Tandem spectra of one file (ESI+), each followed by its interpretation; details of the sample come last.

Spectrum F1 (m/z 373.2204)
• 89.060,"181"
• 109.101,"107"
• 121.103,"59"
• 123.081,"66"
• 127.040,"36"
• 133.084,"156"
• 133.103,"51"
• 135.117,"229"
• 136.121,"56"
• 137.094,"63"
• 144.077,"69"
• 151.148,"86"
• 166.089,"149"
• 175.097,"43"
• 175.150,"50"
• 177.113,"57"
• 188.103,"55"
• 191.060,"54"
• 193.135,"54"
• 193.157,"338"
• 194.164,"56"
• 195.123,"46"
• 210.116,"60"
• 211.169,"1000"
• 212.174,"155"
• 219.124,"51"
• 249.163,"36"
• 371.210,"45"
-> Tentative composition C19H33O7+. A better scan would help confirm this. Retention time: 3.0 min.

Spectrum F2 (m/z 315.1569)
• 105.032,"74"
• 149.059,"1000" "C9H9O2+"
• 150.063,"105"
• 315.157,"130" "C19H23O4+ precursor"
-> Ion C19H23O4+, likely [M+H]+ of C19H22O4; structure open. A better scan would help confirm this. Retention time: 2.8 min.

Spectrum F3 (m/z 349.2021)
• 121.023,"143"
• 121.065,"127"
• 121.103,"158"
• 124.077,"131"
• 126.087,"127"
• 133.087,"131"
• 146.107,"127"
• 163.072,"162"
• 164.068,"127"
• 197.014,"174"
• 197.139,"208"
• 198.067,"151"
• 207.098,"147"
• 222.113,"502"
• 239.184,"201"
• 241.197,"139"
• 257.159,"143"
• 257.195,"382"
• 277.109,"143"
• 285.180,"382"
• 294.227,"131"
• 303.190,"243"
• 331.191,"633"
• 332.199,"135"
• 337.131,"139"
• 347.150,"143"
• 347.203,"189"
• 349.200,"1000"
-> Tentative composition C20H29O5+. A better scan would help confirm this. Much of the strong signal is not assigned to this ion. Retention time: 3.6 min.

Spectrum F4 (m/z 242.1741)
• 95.085,"33"
• 99.044,"44" "C5H7O2+"
• 119.084,"133" "C9H11+"
• 120.088,"22"
• 121.063,"22"
• 125.061,"23"
• 128.070,"1000" "C6H10NO2+"
• 133.102,"38"
• 134.100,"24"
• 137.095,"102" "C9H13O+"
• 141.093,"23"
• 147.076,"29"
• 151.108,"24"
• 159.053,"25"
• 161.091,"54"
• 165.089,"270"
• 166.092,"30"
• 177.084,"24"
• 179.106,"345" "C11H15O2+ (loss of C2H9NO)"
• 184.090,"35"
• 190.088,"37"
• 193.042,"32"
• 207.100,"72"
• 224.052,"23"
• 224.154,"24"
• 225.113,"168"
• 226.117,"41"
• 242.175,"502" "C13H24NO3+ precursor"
-> Tentative composition C13H24NO3+. Retention time: 2.5 min.

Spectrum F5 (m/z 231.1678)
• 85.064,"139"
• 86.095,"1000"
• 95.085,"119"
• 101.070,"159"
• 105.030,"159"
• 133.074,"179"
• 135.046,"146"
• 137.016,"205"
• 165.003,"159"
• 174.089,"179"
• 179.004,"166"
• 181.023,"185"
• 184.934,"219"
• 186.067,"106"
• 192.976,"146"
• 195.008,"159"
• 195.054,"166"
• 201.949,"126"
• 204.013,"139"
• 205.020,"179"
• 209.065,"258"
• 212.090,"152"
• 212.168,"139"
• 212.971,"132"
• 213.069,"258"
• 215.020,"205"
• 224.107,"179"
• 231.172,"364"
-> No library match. No formula scored well. By mass alone: 101.070 C4H9N2O+, 86.095 C5H12N+. Often a marker: 86.095 (leucine or isoleucine immonium); isomers are possible. Retention time: 0.8 min.

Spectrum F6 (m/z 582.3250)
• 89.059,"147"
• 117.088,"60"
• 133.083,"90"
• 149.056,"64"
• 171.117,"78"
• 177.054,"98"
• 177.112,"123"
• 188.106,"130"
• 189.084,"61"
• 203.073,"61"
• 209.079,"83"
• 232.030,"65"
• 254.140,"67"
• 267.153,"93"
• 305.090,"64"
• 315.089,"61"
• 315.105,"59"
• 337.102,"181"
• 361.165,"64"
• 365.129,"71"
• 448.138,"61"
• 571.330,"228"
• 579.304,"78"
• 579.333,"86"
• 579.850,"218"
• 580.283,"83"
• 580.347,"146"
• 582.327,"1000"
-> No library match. No formula scored well. By mass alone: 171.117 C13H15+, 89.059 C4H9O2+. Often a marker: 89.059 (polyethylene glycol unit); isomers are possible. Retention time: 3.4 min.

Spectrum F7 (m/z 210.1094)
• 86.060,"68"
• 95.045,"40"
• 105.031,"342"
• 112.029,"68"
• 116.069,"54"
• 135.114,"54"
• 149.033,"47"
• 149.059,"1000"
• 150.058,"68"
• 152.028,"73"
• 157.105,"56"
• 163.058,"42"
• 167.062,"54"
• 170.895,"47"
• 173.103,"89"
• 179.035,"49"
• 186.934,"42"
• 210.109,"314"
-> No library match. No formula scored well. By mass alone: 116.069 C5H10NO2+, 86.060 C4H8NO+. Retention time: 1.4 min.

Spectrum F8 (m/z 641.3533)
• 126.092,"38"
• 149.056,"33"
• 150.090,"162" "C9H12NO+"
• 163.079,"25"
• 168.100,"213" "C7H12N4O+•"
• 178.086,"72" "C10H12NO2+"
• 183.964,"28"
• 196.096,"157" "C10H14NO3+"
• 223.096,"28"
• 261.156,"30"
• 275.176,"86"
• 276.177,"49"
• 293.185,"87" "C16H25N2O3+"
• 295.163,"31"
• 303.167,"219" "C17H23N2O3+"
• 304.168,"32"
• 321.178,"1000" "C17H25N2O4+"
• 322.184,"280"
• 323.145,"55"
• 323.181,"38"
• 324.178,"40"
• 337.106,"32"
• 343.162,"51" "C19H23N2O4+"
• 353.191,"32"
• 377.138,"47" "C23H21O5+"
• 405.132,"33"
• 639.354,"55"
• 641.351,"157" "C34H49N4O8+ precursor"
-> Ion C34H49N4O8+, likely [2M+H]+ of C17H24N2O4; structure open. Another ion of the same compound would help confirm this. Retention time: 3.3 min.

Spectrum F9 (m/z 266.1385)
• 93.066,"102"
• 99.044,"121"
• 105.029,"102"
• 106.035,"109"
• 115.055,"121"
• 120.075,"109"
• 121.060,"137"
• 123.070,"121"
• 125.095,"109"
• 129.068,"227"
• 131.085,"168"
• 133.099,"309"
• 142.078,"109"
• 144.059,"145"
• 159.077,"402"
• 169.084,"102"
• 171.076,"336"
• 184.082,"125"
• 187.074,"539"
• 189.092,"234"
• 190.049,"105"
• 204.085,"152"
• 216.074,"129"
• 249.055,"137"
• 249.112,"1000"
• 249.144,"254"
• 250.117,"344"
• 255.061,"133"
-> Tentative composition C14H20NO4+. Retention time: 2.8 min.

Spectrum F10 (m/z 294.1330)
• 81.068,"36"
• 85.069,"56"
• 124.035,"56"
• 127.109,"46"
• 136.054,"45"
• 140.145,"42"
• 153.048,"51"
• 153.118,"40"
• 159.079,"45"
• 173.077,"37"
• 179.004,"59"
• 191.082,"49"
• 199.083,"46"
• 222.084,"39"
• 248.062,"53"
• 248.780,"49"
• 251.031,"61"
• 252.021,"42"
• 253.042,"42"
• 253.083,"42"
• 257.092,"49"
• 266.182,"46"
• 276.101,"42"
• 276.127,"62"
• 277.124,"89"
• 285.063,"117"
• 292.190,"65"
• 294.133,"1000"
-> Tentative composition C15H20NO5+. A better scan would help confirm this. Retention time: 2.4 min.

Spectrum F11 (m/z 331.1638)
• 137.096,"24"
• 149.003,"24"
• 149.059,"1000" "C9H9O2+"
• 150.066,"35"
• 158.081,"23"
• 159.122,"24"
• 163.076,"30"
• 199.124,"43"
• 203.129,"27"
• 215.105,"23"
• 247.086,"27"
• 279.112,"23"
• 285.116,"23"
• 288.978,"23"
• 289.047,"23"
• 296.156,"27"
• 298.131,"22"
• 301.137,"57"
• 309.063,"41"
• 314.132,"27"
• 329.130,"143"
• 331.162,"201" "C16H24N2NaO4+ precursor"
-> Tentative composition C16H24N2NaO4+. Another ion of the same compound would help confirm this. Retention time: 2.9 min.

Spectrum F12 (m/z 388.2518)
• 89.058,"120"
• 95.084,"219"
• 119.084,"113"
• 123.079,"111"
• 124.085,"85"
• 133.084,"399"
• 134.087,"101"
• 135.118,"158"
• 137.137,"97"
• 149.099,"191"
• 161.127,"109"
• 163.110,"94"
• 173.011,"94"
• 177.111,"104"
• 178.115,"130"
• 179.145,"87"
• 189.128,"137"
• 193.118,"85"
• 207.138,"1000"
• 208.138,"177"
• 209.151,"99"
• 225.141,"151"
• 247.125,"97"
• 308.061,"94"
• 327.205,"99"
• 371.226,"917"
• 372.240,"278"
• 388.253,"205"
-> Tentative composition C16H38NO9+. A better scan would help confirm this. Retention time: 2.2 min.

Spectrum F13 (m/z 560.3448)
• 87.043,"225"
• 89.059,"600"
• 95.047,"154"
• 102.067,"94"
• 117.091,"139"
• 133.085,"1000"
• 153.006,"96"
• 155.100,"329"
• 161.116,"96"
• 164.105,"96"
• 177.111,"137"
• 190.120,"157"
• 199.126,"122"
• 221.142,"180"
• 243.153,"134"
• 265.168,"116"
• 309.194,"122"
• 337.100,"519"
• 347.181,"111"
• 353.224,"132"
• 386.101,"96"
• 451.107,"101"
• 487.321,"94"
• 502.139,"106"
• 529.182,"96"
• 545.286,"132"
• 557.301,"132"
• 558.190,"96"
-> Tentative composition C28H50NO10+. A better scan would help confirm this. Retention time: 3.4 min.

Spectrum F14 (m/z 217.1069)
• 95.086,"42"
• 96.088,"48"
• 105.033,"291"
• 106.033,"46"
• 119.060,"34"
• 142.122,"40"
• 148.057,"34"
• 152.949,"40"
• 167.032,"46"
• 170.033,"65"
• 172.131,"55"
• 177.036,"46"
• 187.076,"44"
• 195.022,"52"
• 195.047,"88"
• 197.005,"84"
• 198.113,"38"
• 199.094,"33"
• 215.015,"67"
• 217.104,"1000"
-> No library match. No formula scored well. By mass alone: 119.060 C7H7N2+. Retention time: 0.7 min.

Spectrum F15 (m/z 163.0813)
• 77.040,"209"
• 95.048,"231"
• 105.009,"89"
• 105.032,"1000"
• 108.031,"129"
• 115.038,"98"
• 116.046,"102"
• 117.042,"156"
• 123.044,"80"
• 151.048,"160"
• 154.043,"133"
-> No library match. No formula scored well. Retention time: 1.7 min.

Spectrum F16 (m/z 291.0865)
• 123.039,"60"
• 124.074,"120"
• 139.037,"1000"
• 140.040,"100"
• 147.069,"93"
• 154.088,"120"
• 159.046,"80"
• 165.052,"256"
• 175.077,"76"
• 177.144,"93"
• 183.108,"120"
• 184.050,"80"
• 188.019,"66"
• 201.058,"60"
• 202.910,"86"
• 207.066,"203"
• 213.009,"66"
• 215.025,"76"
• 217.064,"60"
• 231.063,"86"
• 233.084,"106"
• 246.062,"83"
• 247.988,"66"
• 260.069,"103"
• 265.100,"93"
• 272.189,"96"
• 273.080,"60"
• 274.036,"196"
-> Ion C15H15O6+, likely [M+H]+ of C15H14O6; structure open. Retention time: 1.3 min.

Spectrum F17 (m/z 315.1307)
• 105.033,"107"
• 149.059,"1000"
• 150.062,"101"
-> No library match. Ranked ion formulas (unconfirmed): C10H24N2O7P+ (73% of fragment height). Retention time: 0.9 min.

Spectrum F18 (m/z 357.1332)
• 105.033,"104" "C7H5O+"
• 131.048,"322" "C9H7O+"
• 132.049,"52"
• 133.063,"64"
• 145.062,"298"
• 147.079,"50"
• 149.059,"129" "C9H9O2+"
• 155.067,"45"
• 156.151,"45"
• 157.064,"50" "C11H9O+"
• 163.036,"47"
• 163.074,"98" "C10H11O2+"
• 173.059,"1000" "C11H9O2+"
• 174.063,"131"
• 183.095,"56"
• 191.070,"86" "C11H11O3+"
• 193.082,"45"
• 203.072,"56"
• 215.089,"49" "C10H15O5+"
• 249.087,"54"
• 261.093,"51"
• 279.096,"87"
• 293.120,"136"
• 321.113,"463"
• 322.115,"142"
• 339.121,"99" "C20H19O5+ (loss of H2O)"
• 355.228,"51"
• 357.134,"62" "C20H21O6+ precursor"
-> Ion C20H21O6+, likely [M+H]+ of C20H20O6; structure open. A better scan would help confirm this. Retention time: 3.4 min.

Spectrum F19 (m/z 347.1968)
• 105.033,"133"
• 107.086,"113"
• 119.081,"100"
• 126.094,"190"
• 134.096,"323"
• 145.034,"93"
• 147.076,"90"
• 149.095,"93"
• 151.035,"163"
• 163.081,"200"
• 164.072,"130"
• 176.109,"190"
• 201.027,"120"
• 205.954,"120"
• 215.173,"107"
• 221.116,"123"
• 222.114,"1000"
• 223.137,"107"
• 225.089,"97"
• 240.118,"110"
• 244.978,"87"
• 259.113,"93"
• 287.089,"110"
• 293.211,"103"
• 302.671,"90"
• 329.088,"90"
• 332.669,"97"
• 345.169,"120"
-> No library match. No formula scored well. By mass alone: 149.095 C10H13O+, 147.076 C5H11N2O3+, 134.096 C9H12N+, 119.081 C4H11N2O2+. Retention time: 3.6 min.

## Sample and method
Organism: Homo sapiens
Mass spectrometer: maXis
Preparation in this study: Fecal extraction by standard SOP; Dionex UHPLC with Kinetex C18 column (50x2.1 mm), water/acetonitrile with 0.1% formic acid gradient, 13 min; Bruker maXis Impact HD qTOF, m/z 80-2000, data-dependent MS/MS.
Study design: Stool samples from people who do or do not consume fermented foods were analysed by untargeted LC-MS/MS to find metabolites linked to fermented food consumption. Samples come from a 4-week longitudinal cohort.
Material: feces
Data set: Danone fermentation study
MassIVE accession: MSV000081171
